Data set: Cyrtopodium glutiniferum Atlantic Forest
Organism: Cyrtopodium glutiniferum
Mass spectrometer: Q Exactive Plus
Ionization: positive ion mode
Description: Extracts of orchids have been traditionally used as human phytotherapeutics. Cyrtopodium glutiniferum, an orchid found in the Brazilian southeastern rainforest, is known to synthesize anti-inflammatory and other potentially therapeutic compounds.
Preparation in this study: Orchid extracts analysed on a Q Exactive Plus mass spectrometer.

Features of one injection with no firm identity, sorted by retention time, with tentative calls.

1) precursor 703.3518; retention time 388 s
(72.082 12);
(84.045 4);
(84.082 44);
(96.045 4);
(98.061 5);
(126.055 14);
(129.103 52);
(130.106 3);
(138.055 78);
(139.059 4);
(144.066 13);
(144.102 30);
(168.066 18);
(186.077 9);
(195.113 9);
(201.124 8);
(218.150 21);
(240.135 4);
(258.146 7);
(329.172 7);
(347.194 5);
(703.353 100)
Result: Tentative composition C30H51N6O13+.
Fragment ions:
  72.082 C4H10N+
  84.045 C4H6NO+
  84.082 C5H10N+
  96.045 C5H6NO+
  98.061 C5H8NO+
  126.055 C6H8NO2+
  129.103 C6H13N2O+
  138.055 C7H8NO2+
  144.066 C6H10NO3+
  144.102 C7H14NO2+
  168.066 C8H10NO3+
  186.077 C8H12NO4+
  195.113 C10H15N2O2+
  201.124 C9H17N2O3+
  218.150 C9H20N3O3+
  240.135 C11H18N3O3+
  258.146 C11H20N3O4+
  329.172 C15H25N2O6+
  347.194 C14H27N4O6+
  703.353 C30H51N6O13+ (precursor)

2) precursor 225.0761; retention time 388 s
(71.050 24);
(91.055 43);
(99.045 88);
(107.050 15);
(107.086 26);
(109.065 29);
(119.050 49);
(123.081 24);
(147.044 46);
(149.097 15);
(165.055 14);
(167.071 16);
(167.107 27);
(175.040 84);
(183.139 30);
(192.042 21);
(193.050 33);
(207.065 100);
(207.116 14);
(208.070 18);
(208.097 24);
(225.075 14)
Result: [M+H]+ of C11H12O5; a weak lead is Sinapic acid, COc1cc(C=CC(=O)O)cc(OC)c1O or something close to it.
Fragment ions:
  71.050 C4H7O+
  91.055 C7H7+
  99.045 C5H7O2+
  107.050 C7H7O+
  107.086 C8H11+
  109.065 C7H9O+
  119.050 C8H7O+
  123.081 C8H11O+
  147.044 C9H7O2+
  165.055 C9H9O3+
  167.071 C9H11O3+
  175.040 C10H7O3+
  192.042 C10H8O4+•
  193.050 C10H9O4+
  207.065 C11H11O4+
  225.075 C11H13O5+ (precursor)
Structure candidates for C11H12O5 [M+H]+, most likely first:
  Sinapic acid, COc1cc(C=CC(=O)O)cc(OC)c1O: 25%
  other: 75%

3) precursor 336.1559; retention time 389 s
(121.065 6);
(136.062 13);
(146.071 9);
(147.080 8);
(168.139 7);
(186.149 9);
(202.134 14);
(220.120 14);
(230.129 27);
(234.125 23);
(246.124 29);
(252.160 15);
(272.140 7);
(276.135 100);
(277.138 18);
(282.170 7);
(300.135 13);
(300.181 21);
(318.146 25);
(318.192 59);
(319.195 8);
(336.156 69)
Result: Precursor loses H2O to 318.146, HCl to 300.181, 2 H2O to 300.135, C2H4O2 to 276.135. Fragments with one fitting formula: 136.062 C5H6N5+, 121.065 C8H9O+. No confident formula. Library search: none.

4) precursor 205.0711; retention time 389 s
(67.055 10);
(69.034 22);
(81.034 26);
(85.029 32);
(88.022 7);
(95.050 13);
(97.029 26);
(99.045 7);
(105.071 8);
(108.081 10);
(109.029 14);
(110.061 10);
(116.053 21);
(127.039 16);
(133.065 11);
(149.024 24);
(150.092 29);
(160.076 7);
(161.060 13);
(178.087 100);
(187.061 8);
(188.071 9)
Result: Tentative composition C8H13O6+.

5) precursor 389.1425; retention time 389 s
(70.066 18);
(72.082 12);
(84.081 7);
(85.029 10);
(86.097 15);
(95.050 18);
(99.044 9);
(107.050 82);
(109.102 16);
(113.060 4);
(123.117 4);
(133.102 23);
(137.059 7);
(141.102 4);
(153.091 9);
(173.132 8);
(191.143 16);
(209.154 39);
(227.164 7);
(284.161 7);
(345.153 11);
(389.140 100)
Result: Precursor loses CO2 to 345.153. Fragments with one fitting formula: 133.102 C10H13+, 109.102 C8H13+, 107.050 C7H7O+, 99.044 C5H7O2+, 95.050 C6H7O+, 86.097 C5H12N+, 85.029 C4H5O2+, 84.081 C5H10N+, 72.082 C4H10N+, 70.066 C4H8N+. Commonly read as 86.097 (leucine or isoleucine immonium), 70.066 (proline immonium), though other structures fit. No confident formula. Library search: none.

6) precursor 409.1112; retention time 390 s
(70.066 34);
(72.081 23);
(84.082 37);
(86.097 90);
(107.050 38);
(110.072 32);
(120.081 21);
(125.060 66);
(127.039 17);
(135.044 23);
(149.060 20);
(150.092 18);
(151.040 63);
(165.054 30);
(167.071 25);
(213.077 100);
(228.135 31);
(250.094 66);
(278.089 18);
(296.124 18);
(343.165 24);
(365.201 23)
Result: Fragments with one fitting formula: 127.039 C6H7O3+, 125.060 C7H9O2+, 120.081 C8H10N+, 110.072 C5H8N3+, 107.050 C7H7O+, 86.097 C5H12N+, 84.082 C5H10N+, 72.081 C4H10N+. Commonly read as 120.081 (phenylalanine immonium), 110.072 (histidine immonium), 86.097 (leucine or isoleucine immonium), though other structures fit. No confident formula. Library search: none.

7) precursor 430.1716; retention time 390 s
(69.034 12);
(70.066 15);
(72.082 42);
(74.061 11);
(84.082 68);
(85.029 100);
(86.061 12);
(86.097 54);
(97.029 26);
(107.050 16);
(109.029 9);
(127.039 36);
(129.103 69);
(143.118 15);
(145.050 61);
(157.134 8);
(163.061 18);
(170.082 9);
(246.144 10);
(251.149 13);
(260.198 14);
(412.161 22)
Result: C19H28NO10+; most likely C19H27NO10 as [M+H]+. No structure assigned.
Fragment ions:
  69.034 C4H5O+
  70.066 C4H8N+
  72.082 C4H10N+
  74.061 C3H8NO+
  84.082 C5H10N+
  85.029 C4H5O2+
  86.061 C4H8NO+
  86.097 C5H12N+
  97.029 C5H5O2+
  107.050 C7H7O+
  109.029 C6H5O2+
  127.039 C6H7O3+
  145.050 C6H9O4+
  163.061 C6H11O5+
  170.082 C8H12NO3+
  251.149 C11H23O6+

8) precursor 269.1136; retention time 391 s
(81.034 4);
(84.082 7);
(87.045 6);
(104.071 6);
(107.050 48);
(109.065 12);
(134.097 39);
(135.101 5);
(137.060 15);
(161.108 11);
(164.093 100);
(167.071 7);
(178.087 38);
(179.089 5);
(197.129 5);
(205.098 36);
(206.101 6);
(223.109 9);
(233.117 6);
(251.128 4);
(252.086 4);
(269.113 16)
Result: C12H17N2O5+; most likely C12H16N2O5 as [M+H]+. No structure assigned. Class: Carboxylic acids and derivatives. A better scan would help confirm this.
Fragment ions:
  81.034 C5H5O+
  84.082 C5H10N+
  87.045 C4H7O2+
  104.071 C4H10NO2+
  107.050 C7H7O+
  109.065 C7H9O+
  134.097 C9H12N+
  137.060 C8H9O2+
  161.108 C10H13N2+
  164.093 C6H14NO4+
  167.071 C9H11O3+
  178.087 C10H12NO2+
  197.129 C10H17N2O2+
  205.098 C11H13N2O2+
  223.109 C11H15N2O3+
  269.113 C12H17N2O5+ (precursor)
Structure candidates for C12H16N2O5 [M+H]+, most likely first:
  NC(CCCCn1c(C=O)ccc1C(=O)O)C(=O)O (in silico): 17%
  other: 83%

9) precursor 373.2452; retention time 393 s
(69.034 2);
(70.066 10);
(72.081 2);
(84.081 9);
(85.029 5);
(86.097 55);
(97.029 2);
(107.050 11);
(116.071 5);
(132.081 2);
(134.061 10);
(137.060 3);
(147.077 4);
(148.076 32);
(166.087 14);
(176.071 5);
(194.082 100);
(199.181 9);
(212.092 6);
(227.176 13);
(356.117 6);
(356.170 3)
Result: Fragments with one fitting formula: 148.076 C9H10NO+, 116.071 C5H10NO2+, 107.050 C7H7O+, 86.097 C5H12N+, 85.029 C4H5O2+, 84.081 C5H10N+, 70.066 C4H8N+. Commonly read as 86.097 (leucine or isoleucine immonium), though other structures fit. Tentative formulas, best first: C17H33N4O5+, score 0.39. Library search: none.

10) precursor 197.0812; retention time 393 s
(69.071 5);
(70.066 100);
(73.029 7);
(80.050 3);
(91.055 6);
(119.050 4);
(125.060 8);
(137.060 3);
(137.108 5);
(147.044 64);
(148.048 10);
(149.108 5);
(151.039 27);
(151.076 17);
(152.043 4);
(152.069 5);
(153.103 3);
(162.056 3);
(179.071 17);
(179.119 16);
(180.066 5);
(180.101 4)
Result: Precursor loses H2O to 179.071, CH2O2 to 151.076, C2H6O to 151.039. Fragments with one fitting formula: 151.039 C8H7O3+, 125.060 C7H9O2+, 91.055 C7H7+, 73.029 C3H5O2+, 69.071 C5H9+. No confident formula. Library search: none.

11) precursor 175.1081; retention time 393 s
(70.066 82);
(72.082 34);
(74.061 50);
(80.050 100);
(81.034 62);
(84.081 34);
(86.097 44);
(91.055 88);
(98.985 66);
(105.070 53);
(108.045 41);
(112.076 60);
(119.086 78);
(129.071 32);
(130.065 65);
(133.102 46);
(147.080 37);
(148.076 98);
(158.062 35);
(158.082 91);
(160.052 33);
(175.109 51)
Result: Ion formula C7H15N2O3+; adduct and structure open.

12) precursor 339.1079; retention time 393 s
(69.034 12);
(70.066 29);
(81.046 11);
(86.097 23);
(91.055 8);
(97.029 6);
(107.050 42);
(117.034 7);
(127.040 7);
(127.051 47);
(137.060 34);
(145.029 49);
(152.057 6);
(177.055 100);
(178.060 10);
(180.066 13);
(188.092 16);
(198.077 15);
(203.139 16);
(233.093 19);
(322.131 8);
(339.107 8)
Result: Precursor loses C6H10O5 to 177.055. Fragments with one fitting formula: 127.051 C5H7N2O2+, 127.040 C6H7O3+, 117.034 C8H5O+, 107.050 C7H7O+, 97.029 C5H5O2+, 91.055 C7H7+, 86.097 C5H12N+, 81.046 C4H5N2+, 70.066 C4H8N+, 69.034 C4H5O+. Commonly read as 86.097 (leucine or isoleucine immonium), 70.066 (proline immonium), though other structures fit. No confident formula. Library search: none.

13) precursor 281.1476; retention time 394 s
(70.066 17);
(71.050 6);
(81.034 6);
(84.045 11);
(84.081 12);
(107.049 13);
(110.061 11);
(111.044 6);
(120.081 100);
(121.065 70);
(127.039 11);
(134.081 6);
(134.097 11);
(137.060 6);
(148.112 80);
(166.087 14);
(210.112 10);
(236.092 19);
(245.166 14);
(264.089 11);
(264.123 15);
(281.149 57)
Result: Fragments with one fitting formula: 111.044 C6H7O2+, 110.061 C6H8NO+, 84.081 C5H10N+, 84.045 C4H6NO+, 81.034 C5H5O+, 71.050 C4H7O+, 70.066 C4H8N+. Commonly read as 70.066 (proline immonium), though other structures fit. Tentative formulas, best first: C12H22N2NaO4+, score 0.20. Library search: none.

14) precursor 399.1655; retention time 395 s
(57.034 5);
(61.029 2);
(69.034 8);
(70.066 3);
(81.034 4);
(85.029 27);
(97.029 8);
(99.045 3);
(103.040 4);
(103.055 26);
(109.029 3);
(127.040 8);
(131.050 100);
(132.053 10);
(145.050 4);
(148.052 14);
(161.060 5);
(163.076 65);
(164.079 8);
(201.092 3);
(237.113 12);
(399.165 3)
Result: [M+H-H2O]+ of C19H28O10; a weak lead is COc1cc(C=CCO)ccc1OC(CO)COC1OC(CO)C(O)C(O)C1O or something close to it.
Fragment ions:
  57.034 C3H5O+
  69.034 C4H5O+
  81.034 C5H5O+
  85.029 C4H5O2+
  97.029 C5H5O2+
  103.040 C4H7O3+
  103.055 C8H7+
  127.040 C6H7O3+
  131.050 C9H7O+
  148.052 C9H8O2+•
  161.060 C10H9O2+
  163.076 C10H11O2+
  237.113 C13H17O4+
  399.165 C19H27O9+ (precursor)
Structure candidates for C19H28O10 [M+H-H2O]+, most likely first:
  COc1cc(C=CCO)ccc1OC(CO)COC1OC(CO)C(O)C(O)C1O: 8%
  COc1cc(C=CCOC(CO)COC2OC(CO)C(O)C(O)C2O)ccc1O: 4%
  other: 88%

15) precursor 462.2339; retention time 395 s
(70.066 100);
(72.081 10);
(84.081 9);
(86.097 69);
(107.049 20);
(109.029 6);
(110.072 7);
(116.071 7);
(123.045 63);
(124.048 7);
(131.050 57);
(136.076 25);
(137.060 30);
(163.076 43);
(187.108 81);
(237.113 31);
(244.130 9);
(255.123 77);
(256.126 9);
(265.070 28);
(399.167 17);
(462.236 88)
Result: Fragments with one fitting formula: 136.076 C8H10NO+, 131.050 C9H7O+, 123.045 C7H7O2+, 116.071 C5H10NO2+, 110.072 C5H8N3+, 109.029 C6H5O2+, 107.049 C7H7O+, 86.097 C5H12N+, 84.081 C5H10N+, 72.081 C4H10N+, 70.066 C4H8N+. Commonly read as 136.076 (tyrosine immonium), 86.097 (leucine or isoleucine immonium), 70.066 (proline immonium), though other structures fit. No confident formula. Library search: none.

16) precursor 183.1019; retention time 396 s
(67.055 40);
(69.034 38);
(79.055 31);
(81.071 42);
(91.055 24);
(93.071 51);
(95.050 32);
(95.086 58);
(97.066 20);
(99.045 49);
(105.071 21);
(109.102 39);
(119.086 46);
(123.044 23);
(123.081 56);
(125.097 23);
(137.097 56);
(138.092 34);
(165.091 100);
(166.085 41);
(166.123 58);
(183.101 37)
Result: Precursor loses H2O to 165.091, CH2O2 to 137.097, C2H4O2 to 123.081, CH2O2 + H2O to 119.086. Fragments with one fitting formula: 138.092 C8H12NO+, 137.097 C9H13O+, 125.097 C8H13O+, 123.081 C8H11O+, 123.044 C7H7O2+, 119.086 C9H11+, 109.102 C8H13+, 105.071 C8H9+, 99.045 C5H7O2+, 97.066 C6H9O+, 95.086 C7H11+, 95.050 C6H7O+, 93.071 C7H9+, 91.055 C7H7+, 81.071 C6H9+, 79.055 C6H7+. Commonly read as 91.055 (benzyl or tropylium), though other structures fit. No confident formula. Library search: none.

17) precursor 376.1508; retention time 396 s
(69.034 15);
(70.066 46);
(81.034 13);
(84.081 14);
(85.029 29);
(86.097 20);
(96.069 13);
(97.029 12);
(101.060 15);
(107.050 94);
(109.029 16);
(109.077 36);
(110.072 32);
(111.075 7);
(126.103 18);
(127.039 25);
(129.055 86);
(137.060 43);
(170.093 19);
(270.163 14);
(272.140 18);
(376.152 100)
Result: C18H22N3O6+; most likely C18H21N3O6 as [M+H]+. No structure assigned. Class: Carboxylic acids and derivatives. A better scan would help confirm this.
Fragment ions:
  69.034 C4H5O+
  70.066 C4H8N+
  81.034 C5H5O+
  84.081 C5H10N+
  85.029 C4H5O2+
  86.097 C5H12N+
  97.029 C5H5O2+
  101.060 C5H9O2+
  107.050 C7H7O+
  109.029 C6H5O2+
  109.077 C6H9N2+
  110.072 C5H8N3+
  126.103 C6H12N3+
  127.039 C6H7O3+
  129.055 C6H9O3+
  137.060 C8H9O2+
  170.093 C7H12N3O2+
  272.140 C15H18N3O2+
  376.152 C18H22N3O6+ (precursor)

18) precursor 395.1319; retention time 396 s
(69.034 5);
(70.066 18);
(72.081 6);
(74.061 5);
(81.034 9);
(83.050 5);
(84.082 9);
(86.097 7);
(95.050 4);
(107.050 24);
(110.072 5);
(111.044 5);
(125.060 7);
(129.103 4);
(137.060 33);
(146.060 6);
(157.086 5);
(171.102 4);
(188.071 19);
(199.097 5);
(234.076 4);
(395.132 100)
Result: Fragments with one fitting formula: 171.102 C9H15O3+, 129.103 C6H13N2O+, 111.044 C6H7O2+, 110.072 C5H8N3+, 107.050 C7H7O+, 95.050 C6H7O+, 86.097 C5H12N+, 84.082 C5H10N+, 83.050 C5H7O+, 81.034 C5H5O+, 74.061 C3H8NO+, 72.081 C4H10N+, 70.066 C4H8N+, 69.034 C4H5O+. Commonly read as 110.072 (histidine immonium), 86.097 (leucine or isoleucine immonium), 84.082 (lysine or pipecolate immonium), though other structures fit. Tentative formulas, best first: C15H19N6O7+, score 0.19. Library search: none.

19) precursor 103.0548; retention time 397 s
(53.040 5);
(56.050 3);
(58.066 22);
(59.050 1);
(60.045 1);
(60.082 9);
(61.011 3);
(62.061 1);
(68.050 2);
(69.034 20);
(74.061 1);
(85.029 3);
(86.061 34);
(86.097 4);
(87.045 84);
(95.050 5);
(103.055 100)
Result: Ion formula C8H7+; adduct and structure open. Possibly formed in the source. Some main peaks are unassigned, so the spectrum may be mixed.

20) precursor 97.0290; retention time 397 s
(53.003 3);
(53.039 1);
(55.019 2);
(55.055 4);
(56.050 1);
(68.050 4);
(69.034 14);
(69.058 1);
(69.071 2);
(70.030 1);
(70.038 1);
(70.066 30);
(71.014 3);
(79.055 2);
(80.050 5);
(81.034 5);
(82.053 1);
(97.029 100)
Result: Precursor loses CO to 69.034. Fragments with one fitting formula: 81.034 C5H5O+, 71.014 C3H3O2+. No confident formula. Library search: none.

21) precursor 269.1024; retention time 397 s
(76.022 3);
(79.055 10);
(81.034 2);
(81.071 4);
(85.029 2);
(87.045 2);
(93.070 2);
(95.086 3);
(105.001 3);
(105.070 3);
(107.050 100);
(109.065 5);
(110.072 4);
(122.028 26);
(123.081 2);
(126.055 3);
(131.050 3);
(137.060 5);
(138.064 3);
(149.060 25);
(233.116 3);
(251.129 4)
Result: C13H17O6+; most likely C13H16O6 as [M+H]+. No structure assigned.
Fragment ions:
  79.055 C6H7+
  107.050 C7H7O+
  109.065 C7H9O+
  137.060 C8H9O2+
  149.060 C9H9O2+

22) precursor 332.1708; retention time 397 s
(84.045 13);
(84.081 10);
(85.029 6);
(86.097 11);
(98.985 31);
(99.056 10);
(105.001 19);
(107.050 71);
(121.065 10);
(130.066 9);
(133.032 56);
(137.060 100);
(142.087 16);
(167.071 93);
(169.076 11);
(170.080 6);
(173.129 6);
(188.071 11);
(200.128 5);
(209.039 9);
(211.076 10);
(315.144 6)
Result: Fragments with one fitting formula: 173.129 C8H17N2O2+, 142.087 C7H12NO2+, 130.066 C9H8N+, 121.065 C8H9O+, 107.050 C7H7O+, 99.056 C4H7N2O+, 86.097 C5H12N+, 85.029 C4H5O2+, 84.081 C5H10N+, 84.045 C4H6NO+. No confident formula. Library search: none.
